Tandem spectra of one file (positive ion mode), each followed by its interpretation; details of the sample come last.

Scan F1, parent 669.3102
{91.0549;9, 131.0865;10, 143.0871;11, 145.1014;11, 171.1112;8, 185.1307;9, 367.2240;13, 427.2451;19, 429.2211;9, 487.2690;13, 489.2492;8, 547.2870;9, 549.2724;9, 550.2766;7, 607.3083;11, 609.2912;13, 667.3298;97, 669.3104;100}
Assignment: Mass differences fit C2H4O2 to 609.2912. Fragments with one fitting formula: 145.1014 C11H13+, 91.0549 C7H7+. No confident formula. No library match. RT 253 s.

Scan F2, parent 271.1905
{81.0701;17 "C6H9+", 83.0862;10 "C6H11+", 85.0691;7, 95.0871;100, 109.1006;39 "C8H13+", 121.1017;5 "C9H13+", 151.0984;7, 151.1487;48 "C11H19+", 156.0880;5, 163.8126;3, 172.9913;6, 184.0390;4, 191.1757;11, 199.1691;9 "C12H23O2+", 209.1946;6, 210.1857;5, 231.1740;8, 237.1855;7}
Assignment: C15H27O4+; most likely C15H26O4 as [M+H]+. No structure assigned. This scan alone may not settle the call. (p = 0.84). RT 254 s.

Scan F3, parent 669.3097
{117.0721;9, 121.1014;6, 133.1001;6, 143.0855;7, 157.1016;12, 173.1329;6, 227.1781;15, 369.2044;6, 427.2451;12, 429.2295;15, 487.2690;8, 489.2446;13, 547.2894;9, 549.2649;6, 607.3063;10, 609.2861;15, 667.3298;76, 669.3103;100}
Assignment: Fragments with one fitting formula: 173.1329 C13H17+, 157.1016 C12H13+, 143.0855 C11H11+, 121.1014 C9H13+. No confident formula. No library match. RT 254 s.

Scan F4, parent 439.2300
{79.0549;3 "C6H7+", 81.0703;2 "C6H9+", 83.0860;2 "C6H11+", 93.0709;2 "C7H9+", 95.0842;4, 107.0855;6 "C8H11+", 109.1039;2, 121.0998;3, 135.1143;3, 177.1646;4 "C13H21+", 199.1686;23 "C12H23O2+", 200.1717;3, 319.1879;4 "C17H28NaO4+", 377.2287;2 "C20H34NaO5+", 379.2099;24 "C19H32NaO6+", 380.2111;3, 437.2491;16, 439.2309;100 "C21H36NaO8+ precursor"}
Assignment: C21H36NaO8+; most likely C21H36O8 as [M+Na]+. No structure assigned. (p = 0.89). RT 261 s.
Chance of each structure for C21H36O8 [M+Na]+: [(2S,3S,4R)-2,3,4-triacetyloxytridecyl] acetate, CCCCCCCCCC(OC(C)=O)C(OC(C)=O)C(COC(C)=O)OC(C)=O (0.16) | [7-acetyloxy-4,4-bis(3-acetyloxypropyl)heptyl] acetate, CC(=O)OCCCC(CCCOC(C)=O)(CCCOC(C)=O)CCCOC(C)=O (0.09) | something else (0.75)

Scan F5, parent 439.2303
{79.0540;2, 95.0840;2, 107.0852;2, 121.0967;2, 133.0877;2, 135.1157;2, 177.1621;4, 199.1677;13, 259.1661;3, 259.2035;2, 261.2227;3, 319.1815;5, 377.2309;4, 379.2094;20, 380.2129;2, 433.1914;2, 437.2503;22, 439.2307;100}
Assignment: Tentative composition C21H36NaO8+. This scan alone may not settle the call. RT 262 s.

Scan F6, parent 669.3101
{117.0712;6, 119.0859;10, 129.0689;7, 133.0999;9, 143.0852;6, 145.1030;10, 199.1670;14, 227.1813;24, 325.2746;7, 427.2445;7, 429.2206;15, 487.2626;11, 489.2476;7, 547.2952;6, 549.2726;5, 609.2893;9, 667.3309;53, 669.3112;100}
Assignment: Tentative composition C31H50NaO14+. This scan alone may not settle the call. RT 262 s.

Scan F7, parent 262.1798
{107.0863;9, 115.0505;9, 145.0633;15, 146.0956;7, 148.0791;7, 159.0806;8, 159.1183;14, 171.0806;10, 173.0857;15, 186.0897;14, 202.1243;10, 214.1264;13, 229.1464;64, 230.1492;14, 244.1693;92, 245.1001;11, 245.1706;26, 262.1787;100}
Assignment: Mass differences fit H2O to 244.1693. Formula candidates: C16H24NO2+ (score 0.87, explains 37%). Top candidate: [M+H]+ of C16H23NO2. Under C16H24NO2+: assigned ions: 244.1693 C16H22NO+, 159.0806 C11H11O+, 107.0863 C8H11+. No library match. RT 262 s.

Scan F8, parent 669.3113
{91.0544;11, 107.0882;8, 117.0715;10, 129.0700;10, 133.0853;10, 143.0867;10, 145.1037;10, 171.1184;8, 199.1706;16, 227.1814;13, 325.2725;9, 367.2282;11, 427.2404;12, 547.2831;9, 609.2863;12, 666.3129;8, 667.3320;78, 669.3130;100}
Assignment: Tentative composition C31H50NaO14+. This scan alone may not settle the call. RT 263 s.

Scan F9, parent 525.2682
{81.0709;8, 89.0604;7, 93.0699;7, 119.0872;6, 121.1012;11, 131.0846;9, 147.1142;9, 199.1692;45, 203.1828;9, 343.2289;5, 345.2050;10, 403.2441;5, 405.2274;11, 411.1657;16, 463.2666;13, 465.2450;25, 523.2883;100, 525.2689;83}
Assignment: Mass differences fit C6H12O6 to 345.2050. Fragments with one fitting formula: 121.1012 C9H13+, 93.0699 C7H9+, 89.0604 C4H9O2+. No confident formula. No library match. RT 263 s.

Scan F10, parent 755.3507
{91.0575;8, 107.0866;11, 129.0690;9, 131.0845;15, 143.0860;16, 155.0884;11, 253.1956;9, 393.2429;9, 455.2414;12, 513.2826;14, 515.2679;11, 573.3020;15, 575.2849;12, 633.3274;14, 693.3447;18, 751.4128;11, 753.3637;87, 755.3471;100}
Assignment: Fragments with one fitting formula: 143.0860 C11H11+. No confident formula. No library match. RT 263 s.

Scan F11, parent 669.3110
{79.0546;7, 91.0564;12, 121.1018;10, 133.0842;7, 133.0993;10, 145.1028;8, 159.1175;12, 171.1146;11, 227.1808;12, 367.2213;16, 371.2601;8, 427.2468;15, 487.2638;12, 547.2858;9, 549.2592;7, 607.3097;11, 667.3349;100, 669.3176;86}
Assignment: Fragments with one fitting formula: 159.1175 C12H15+, 121.1018 C9H13+, 79.0546 C6H7+. No confident formula. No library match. RT 264 s.

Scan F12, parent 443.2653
{79.0549;16 "C6H7+", 81.0699;33 "C6H9+", 91.0552;34 "C7H7+", 93.0712;19, 95.0841;32, 97.1015;12 "C7H13+", 105.0700;33 "C8H9+", 107.0849;25 "C8H11+", 119.0853;52 "C9H11+", 121.1018;27 "C9H13+", 133.1008;36 "C10H13+", 135.1149;14, 145.1007;15 "C11H13+", 147.1170;60 "C11H15+", 161.1329;28 "C12H17+", 203.1783;100, 263.2011;23 "C17H27O2+", 441.2444;16}
Assignment: C23H39O8+; most likely C23H38O8 as [M+H]+. No structure assigned. (p = 0.74). RT 265 s.
Chance of each structure for C23H38O8 [M+H]+: Cochliobolin E, CC(=O)OCC1C2C(COC3OC(CO)C(O)C(O)C3O)=C(C)C1(C)CCC2C(C)C (0.20) | something else (0.80)

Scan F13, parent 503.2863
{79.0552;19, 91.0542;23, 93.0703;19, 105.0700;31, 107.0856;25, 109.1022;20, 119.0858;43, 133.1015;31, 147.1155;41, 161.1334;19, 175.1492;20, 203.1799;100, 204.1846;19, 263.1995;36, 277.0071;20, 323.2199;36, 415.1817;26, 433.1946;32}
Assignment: Fragments with one fitting formula: 161.1334 C12H17+, 133.1015 C10H13+, 119.0858 C9H11+, 107.0856 C8H11+, 105.0700 C8H9+, 93.0703 C7H9+, 91.0542 C7H7+. Commonly read as 91.0542 (benzyl or tropylium), though other structures fit. No confident formula. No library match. RT 265 s.

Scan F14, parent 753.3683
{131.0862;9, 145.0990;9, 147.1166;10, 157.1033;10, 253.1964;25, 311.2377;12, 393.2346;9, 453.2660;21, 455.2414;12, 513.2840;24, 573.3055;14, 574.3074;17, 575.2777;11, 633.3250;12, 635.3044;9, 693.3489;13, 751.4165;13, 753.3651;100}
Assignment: Mass differences fit C2H4O2 to 693.3489, C6H12O6 to 573.3055. Fragments with one fitting formula: 147.1166 C11H15+, 131.0862 C10H11+. No confident formula. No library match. RT 265 s.

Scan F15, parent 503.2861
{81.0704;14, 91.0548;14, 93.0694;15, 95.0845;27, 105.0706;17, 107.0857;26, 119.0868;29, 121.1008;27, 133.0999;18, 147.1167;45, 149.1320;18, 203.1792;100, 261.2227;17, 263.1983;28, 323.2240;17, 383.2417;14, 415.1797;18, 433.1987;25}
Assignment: Mass differences fit C6H12O6 to 323.2240. Fragments with one fitting formula: 149.1320 C11H17+, 147.1167 C11H15+, 121.1008 C9H13+, 107.0857 C8H11+, 105.0706 C8H9+, 93.0694 C7H9+, 91.0548 C7H7+, 81.0704 C6H9+. No confident formula. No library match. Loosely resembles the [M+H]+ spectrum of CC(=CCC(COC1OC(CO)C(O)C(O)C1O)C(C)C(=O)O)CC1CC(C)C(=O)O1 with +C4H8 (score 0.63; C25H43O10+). RT 265 s.

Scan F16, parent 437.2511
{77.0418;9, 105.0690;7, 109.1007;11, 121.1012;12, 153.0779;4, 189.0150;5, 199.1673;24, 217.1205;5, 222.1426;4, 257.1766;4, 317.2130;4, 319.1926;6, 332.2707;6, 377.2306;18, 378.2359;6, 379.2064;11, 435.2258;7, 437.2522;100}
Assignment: Tentative composition C22H38NaO7+. RT 266 s.

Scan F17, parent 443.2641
{79.0547;39 "C6H7+", 81.0702;22 "C6H9+", 91.0543;34 "C7H7+", 93.0705;15 "C7H9+", 95.0853;59 "C7H11+", 105.0702;19 "C8H9+", 107.0863;55 "C8H11+", 109.1013;23 "C8H13+", 119.0851;40 "C9H11+", 121.1018;26 "C9H13+", 133.0993;46, 135.1189;14, 147.1162;51 "C11H15+", 161.1316;20, 175.1491;13 "C13H19+", 203.1803;100 "C15H23+", 204.1798;27, 263.1975;37}
Assignment: Tentative composition C23H39O8+. (p = 0.56). RT 266 s.
Chance of each structure for C23H38O8 [M+H]+: Cochliobolin E, CC(=O)OCC1C2C(COC3OC(CO)C(O)C(O)C3O)=C(C)C1(C)CCC2C(C)C (0.11) | something else (0.89)

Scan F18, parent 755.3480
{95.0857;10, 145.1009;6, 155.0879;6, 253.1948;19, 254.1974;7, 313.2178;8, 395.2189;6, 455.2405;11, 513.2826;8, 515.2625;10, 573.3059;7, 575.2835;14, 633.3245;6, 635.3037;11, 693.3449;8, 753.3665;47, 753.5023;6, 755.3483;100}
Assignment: Mass differences fit C6H12O6 to 575.2835. Fragments with one fitting formula: 145.1009 C11H13+, 95.0857 C7H11+. No confident formula. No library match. RT 266 s.

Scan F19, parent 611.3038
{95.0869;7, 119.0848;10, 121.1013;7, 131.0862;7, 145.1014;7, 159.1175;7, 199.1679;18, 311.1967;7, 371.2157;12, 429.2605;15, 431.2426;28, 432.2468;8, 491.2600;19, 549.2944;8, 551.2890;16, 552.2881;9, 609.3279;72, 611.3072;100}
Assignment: Tentative composition C29H48NaO12+. This scan alone may not settle the call. RT 266 s.

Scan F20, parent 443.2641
{79.0542;20 "C6H7+", 81.0699;14 "C6H9+", 95.0862;36 "C7H11+", 105.0705;18 "C8H9+", 107.0866;14 "C8H11+", 109.1018;27 "C8H13+", 119.0874;27, 121.1016;26 "C9H13+", 133.1028;33, 135.1166;19 "C10H15+", 147.1172;38 "C11H15+", 161.1315;9, 175.1480;17 "C13H19+", 203.1793;100 "C15H23+", 204.1845;17, 261.2219;20 "C18H29O+", 263.1995;12, 441.2789;16}
Assignment: Tentative composition C23H39O8+. (p = 0.56). RT 267 s.
Chance of each structure for C23H38O8 [M+H]+: Cochliobolin E, CC(=O)OCC1C2C(COC3OC(CO)C(O)C(O)C3O)=C(C)C1(C)CCC2C(C)C (0.11) | something else (0.89)

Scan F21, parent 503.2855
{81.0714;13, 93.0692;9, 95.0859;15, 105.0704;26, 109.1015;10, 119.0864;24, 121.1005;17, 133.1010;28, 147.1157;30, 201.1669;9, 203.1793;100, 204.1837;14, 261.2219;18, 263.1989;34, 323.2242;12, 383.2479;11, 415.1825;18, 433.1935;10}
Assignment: Fragments with one fitting formula: 133.1010 C10H13+, 119.0864 C9H11+, 109.1015 C8H13+, 105.0704 C8H9+, 95.0859 C7H11+. No confident formula. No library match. RT 267 s.

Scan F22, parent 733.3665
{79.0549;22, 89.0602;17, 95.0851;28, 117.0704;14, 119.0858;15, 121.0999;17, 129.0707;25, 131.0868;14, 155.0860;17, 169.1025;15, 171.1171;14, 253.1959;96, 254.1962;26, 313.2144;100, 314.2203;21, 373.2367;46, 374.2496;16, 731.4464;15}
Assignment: Fragments with one fitting formula: 171.1171 C13H15+, 155.0860 C12H11+, 129.0707 C10H9+, 119.0858 C9H11+, 117.0704 C9H9+, 95.0851 C7H11+, 89.0602 C4H9O2+, 79.0549 C6H7+. Commonly read as 89.0602 (polyethylene glycol unit), though other structures fit. No confident formula. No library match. RT 267 s.

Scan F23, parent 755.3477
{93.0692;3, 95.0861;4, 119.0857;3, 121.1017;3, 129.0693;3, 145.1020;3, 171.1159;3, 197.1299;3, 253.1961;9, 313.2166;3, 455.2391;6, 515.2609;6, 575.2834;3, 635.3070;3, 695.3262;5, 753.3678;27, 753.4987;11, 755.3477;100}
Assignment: Mass differences fit C2H4O2 to 695.3262, C6H12O6 to 575.2834. Fragments with one fitting formula: 145.1020 C11H13+, 121.1017 C9H13+, 119.0857 C9H11+, 95.0861 C7H11+. No confident formula. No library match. RT 268 s.

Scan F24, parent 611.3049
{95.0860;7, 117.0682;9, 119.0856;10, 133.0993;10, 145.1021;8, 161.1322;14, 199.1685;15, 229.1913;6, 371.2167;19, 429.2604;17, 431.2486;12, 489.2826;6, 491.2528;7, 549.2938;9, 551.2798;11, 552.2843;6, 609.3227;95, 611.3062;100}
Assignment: Tentative composition C29H48NaO12+. This scan alone may not settle the call. RT 268 s.

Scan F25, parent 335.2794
{85.1022;16 "C6H13+", 87.0428;4, 89.0606;81, 90.0625;4, 99.1157;4, 107.0723;9, 133.0861;58, 134.0916;5, 141.1655;6, 151.0955;13, 159.9039;3, 164.1215;2, 177.1121;24, 195.1230;100 "C8H19O5+", 196.1248;16, 227.1991;2, 280.2454;2, 335.2815;5 "C18H39O5+ precursor"}
Assignment: Tentative composition C18H39O5+. The call may need more than this one scan. (p = 0.74). RT 271 s.
Chance of each structure for C18H38O5 [M+H]+: 2-[2-[2-(2-decan-2-yloxyethoxy)ethoxy]ethoxy]ethanol, CCCCCCCCC(C)OCCOCCOCCOCCO (0.12) | 2-[2-[2-(2-decoxyethoxy)ethoxy]ethoxy]ethanol, CCCCCCCCCCOCCOCCOCCOCCO (0.10) | something else (0.78)

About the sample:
Sample origin: Homo sapiens
Mass spectrometer: maXis
Sample metadata: extract: 90% ethanol-water; material: feces (swab extract)
Data set: AMG Veg 500 09222016
Tags: fecal, American Gut, plant eaters
Accession: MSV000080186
